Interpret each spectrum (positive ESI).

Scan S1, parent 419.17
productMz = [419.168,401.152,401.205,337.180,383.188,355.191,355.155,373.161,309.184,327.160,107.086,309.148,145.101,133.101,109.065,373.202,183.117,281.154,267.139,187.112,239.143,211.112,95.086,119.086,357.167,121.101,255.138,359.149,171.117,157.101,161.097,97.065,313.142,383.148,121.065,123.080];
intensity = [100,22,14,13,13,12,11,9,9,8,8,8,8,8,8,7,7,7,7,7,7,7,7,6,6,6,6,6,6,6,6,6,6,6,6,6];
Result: Fragments with one fitting formula: 171.117 C13H15+, 157.101 C12H13+, 133.101 C10H13+, 123.080 C8H11O+, 121.101 C9H13+, 121.065 C8H9O+, 119.086 C9H11+, 109.065 C7H9O+, 107.086 C8H11+, 97.065 C6H9O+, 95.086 C7H11+. Formula: undetermined. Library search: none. Retention 382 s.

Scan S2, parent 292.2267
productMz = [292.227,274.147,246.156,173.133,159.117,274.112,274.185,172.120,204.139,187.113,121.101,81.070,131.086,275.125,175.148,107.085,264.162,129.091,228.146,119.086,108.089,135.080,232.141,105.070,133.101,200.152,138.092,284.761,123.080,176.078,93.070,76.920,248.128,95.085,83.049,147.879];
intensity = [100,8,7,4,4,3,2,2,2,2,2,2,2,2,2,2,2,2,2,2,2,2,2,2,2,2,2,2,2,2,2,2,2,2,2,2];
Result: Fragments with one fitting formula: 173.133 C13H17+, 159.117 C12H15+, 138.092 C8H12NO+, 133.101 C10H13+, 131.086 C10H11+, 129.091 C7H13O2+, 123.080 C8H11O+, 121.101 C9H13+, 119.086 C9H11+, 107.085 C8H11+, 105.070 C8H9+, 95.085 C7H11+, 93.070 C7H9+, 83.049 C5H7O+, 81.070 C6H9+. Formula: undetermined. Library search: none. Retention 381 s.

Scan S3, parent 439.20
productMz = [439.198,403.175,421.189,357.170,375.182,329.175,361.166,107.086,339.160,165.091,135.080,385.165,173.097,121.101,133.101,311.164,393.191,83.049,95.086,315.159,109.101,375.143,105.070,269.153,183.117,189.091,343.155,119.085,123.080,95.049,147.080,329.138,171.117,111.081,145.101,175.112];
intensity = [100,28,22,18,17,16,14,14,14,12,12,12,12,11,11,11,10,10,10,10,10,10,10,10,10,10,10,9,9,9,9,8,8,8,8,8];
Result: Fragments with one fitting formula: 171.117 C13H15+, 135.080 C9H11O+, 133.101 C10H13+, 123.080 C8H11O+, 121.101 C9H13+, 119.085 C9H11+, 111.081 C7H11O+, 109.101 C8H13+, 107.086 C8H11+, 105.070 C8H9+, 95.086 C7H11+, 95.049 C6H7O+, 83.049 C5H7O+. Formula: undetermined. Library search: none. Retention 372 s.

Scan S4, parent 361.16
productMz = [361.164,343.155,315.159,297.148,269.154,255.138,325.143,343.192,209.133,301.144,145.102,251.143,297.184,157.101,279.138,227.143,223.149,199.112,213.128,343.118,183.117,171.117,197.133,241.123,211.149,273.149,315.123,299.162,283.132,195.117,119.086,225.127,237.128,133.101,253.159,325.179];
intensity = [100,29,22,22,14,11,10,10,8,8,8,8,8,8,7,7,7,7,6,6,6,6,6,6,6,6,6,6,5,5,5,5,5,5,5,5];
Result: Fragments with one fitting formula: 171.117 C13H15+, 157.101 C12H13+, 133.101 C10H13+, 119.086 C9H11+. Formula: undetermined. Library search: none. Retention 370 s.

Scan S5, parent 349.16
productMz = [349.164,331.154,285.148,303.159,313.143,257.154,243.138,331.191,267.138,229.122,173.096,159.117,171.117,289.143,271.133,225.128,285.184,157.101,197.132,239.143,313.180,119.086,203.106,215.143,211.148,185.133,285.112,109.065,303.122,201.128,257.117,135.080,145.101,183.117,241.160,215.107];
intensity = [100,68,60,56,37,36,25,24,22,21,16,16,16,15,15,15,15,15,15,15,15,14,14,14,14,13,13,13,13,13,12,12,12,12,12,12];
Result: Reads as calcium adduct ion (CaC14H31NO4S+). Estimated probability 0.56. Retention 371 s.

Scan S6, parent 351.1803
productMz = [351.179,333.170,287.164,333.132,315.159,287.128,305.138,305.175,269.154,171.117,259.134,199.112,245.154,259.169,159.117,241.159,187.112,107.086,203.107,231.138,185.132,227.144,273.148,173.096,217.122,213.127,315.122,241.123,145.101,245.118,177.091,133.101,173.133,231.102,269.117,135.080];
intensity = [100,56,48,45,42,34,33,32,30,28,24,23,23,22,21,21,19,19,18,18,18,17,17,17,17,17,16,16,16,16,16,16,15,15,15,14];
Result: Fragments with one fitting formula: 173.133 C13H17+, 171.117 C13H15+, 159.117 C12H15+, 135.080 C9H11O+, 133.101 C10H13+, 107.086 C8H11+. Formula: undetermined. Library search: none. Retention 371 s.

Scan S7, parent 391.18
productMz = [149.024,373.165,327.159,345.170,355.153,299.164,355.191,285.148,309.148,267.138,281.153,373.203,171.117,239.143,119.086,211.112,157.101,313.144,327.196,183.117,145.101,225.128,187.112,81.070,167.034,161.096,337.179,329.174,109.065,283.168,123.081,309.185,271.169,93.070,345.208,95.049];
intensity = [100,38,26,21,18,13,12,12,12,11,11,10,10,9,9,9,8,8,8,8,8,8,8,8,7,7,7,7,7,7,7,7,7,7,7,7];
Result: Reads as calcium adduct ion (CaC17H34NO4Cl+). Estimated probability 0.56. Retention 387 s.

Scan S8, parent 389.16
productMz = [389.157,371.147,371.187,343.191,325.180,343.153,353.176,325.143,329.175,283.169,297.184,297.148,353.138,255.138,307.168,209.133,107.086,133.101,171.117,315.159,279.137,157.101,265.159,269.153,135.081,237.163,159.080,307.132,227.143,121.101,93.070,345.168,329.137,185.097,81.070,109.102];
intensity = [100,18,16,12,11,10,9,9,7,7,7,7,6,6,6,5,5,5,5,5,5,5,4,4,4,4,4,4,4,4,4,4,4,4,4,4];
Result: Fragments with one fitting formula: 171.117 C13H15+, 157.101 C12H13+, 135.081 C9H11O+, 133.101 C10H13+, 121.101 C9H13+, 109.102 C8H13+, 107.086 C8H11+, 93.070 C7H9+, 81.070 C6H9+. Formula: undetermined. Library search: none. Retention 382 s.

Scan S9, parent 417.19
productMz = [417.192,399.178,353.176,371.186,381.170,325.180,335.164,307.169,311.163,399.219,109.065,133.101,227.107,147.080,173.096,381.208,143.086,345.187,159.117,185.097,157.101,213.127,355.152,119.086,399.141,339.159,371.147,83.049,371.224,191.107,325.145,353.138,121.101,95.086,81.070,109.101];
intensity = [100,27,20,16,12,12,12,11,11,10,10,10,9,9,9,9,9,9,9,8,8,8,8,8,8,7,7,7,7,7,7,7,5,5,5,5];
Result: Fragments with one fitting formula: 159.117 C12H15+, 157.101 C12H13+, 143.086 C11H11+, 133.101 C10H13+, 121.101 C9H13+, 119.086 C9H11+, 109.101 C8H13+, 109.065 C7H9O+, 95.086 C7H11+, 83.049 C5H7O+, 81.070 C6H9+. Formula: undetermined. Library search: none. Retention 386 s.

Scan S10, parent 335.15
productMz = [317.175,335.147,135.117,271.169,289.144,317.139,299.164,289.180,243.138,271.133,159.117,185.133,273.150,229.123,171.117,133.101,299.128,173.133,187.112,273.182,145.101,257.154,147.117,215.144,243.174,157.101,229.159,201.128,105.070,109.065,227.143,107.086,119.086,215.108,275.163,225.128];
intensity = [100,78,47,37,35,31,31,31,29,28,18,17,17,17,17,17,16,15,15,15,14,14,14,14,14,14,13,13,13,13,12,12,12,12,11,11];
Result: Fragments with one fitting formula: 173.133 C13H17+, 171.117 C13H15+, 159.117 C12H15+, 157.101 C12H13+, 147.117 C11H15+, 135.117 C10H15+, 133.101 C10H13+, 119.086 C9H11+, 109.065 C7H9O+, 107.086 C8H11+, 105.070 C8H9+. Formula: undetermined. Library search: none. Retention 387 s.

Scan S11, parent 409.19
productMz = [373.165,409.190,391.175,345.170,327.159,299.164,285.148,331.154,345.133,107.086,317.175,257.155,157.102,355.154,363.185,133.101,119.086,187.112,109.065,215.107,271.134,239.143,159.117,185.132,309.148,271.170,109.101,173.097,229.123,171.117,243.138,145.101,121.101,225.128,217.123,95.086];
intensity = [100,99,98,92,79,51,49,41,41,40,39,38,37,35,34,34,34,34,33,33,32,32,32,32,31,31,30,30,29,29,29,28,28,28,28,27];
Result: Reads as calcium adduct ion (CaC17H36NO5Cl+). Estimated probability 0.65. Retention 375 s.

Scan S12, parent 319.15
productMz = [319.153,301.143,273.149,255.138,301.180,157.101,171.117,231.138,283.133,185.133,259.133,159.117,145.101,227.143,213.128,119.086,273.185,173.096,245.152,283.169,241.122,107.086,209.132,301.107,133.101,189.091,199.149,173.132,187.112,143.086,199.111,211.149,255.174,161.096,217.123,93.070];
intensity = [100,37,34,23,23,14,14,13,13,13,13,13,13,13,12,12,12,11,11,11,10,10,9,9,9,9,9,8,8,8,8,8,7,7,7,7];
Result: Fragments with one fitting formula: 159.117 C12H15+, 157.101 C12H13+, 143.086 C11H11+, 133.101 C10H13+, 119.086 C9H11+, 107.086 C8H11+, 93.070 C7H9+. Formula: undetermined. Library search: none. Retention 380 s.

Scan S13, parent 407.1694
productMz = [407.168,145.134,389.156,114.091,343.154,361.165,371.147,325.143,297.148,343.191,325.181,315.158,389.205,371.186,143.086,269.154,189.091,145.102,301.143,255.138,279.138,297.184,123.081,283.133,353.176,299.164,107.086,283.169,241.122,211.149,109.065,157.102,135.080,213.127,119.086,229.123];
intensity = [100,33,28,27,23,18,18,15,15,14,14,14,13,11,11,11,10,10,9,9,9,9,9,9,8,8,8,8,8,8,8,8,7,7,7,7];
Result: Reads as metal adduct ion. Estimated probability 0.52. Retention 369 s.

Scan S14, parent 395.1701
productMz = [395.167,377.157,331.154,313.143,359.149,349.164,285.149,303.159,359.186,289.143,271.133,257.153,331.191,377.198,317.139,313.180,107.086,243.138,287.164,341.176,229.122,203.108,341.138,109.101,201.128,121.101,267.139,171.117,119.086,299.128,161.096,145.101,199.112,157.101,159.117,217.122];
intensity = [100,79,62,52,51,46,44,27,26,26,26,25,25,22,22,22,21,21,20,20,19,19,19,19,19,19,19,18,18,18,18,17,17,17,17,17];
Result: Fragments with one fitting formula: 171.117 C13H15+, 159.117 C12H15+, 157.101 C12H13+, 121.101 C9H13+, 119.086 C9H11+, 109.101 C8H13+, 107.086 C8H11+. Formula: undetermined. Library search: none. Retention 373 s.

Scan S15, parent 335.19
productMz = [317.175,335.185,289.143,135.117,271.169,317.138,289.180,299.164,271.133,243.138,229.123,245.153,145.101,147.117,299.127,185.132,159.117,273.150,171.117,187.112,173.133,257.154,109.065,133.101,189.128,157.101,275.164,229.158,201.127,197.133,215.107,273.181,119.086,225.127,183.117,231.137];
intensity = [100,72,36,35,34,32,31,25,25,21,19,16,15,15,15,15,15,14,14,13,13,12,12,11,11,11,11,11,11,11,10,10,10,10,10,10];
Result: Reads as calcium adduct ion (CaC18H31O3+). Estimated probability 0.65. Retention 387 s.

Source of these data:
Source given for the study: environmental samples
Acquired on: Q Exactive
Study design: Non-targeted LC-MS/MS of solid-phase extracted (PPL) dissolved organic matter from marine community metabolomes of the California Current Ecosystem. The runs are field samples along a cruise, with blanks and QC runs; no experimental contrast is designed.
Material: seawater dissolved organic matter
Method: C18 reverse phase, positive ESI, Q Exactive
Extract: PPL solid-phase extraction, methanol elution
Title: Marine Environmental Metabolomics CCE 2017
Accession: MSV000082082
